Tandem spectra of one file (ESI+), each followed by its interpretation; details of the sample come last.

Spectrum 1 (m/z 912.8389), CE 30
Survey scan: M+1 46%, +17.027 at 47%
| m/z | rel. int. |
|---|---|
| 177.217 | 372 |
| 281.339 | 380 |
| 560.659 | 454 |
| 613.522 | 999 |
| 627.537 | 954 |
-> Tentative composition C59H110NO5+. A better scan would help confirm this. Retention time: 21.5 min.

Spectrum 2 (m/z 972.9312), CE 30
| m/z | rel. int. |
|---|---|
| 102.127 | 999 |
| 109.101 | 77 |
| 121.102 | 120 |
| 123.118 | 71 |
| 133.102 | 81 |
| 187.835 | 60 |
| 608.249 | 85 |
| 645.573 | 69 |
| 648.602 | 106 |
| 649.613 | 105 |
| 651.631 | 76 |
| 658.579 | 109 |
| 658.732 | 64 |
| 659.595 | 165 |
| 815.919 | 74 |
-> By mass alone: 109.101 C8H13+, 102.127 C6H16N+. The spectrum may be mixed. Retention time: 21.5 min.

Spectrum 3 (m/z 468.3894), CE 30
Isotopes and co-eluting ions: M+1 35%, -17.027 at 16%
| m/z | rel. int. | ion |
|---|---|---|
| 52.007 | 169 |  |
| 53.003 | 162 | C3HO+ |
| 89.059 | 999 |  |
| 133.085 | 704 |  |
| 177.112 | 314 |  |
| 271.774 | 156 |  |
| 283.175 | 551 | C12H27O7+ |
-> Ion C24H54NO7+, likely [M+NH4]+ of C24H50O7; structure open. Class: Organooxygen compounds. Confidence 0.88. Retention time: 21.5 min.
Ranked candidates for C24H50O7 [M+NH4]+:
- Hexaethylene glycol monododecyl ether, CCCCCCCCCCCCOCCOCCOCCOCCOCCOCCO (0.15)
- CCCCCCCCCCC(C)OCCOCCOCCOCCOCCOCCO (in silico) (0.05)
- CCCCCCCC(CCCC)OCCOCCOCCOCCOCCOCCO (0.04)
- not listed (0.76)

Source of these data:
Acquired on: Thermo Orbitrap ID-X Tribrid
Method: positive mode lipidomics, C18
Run type: pooled QC
Run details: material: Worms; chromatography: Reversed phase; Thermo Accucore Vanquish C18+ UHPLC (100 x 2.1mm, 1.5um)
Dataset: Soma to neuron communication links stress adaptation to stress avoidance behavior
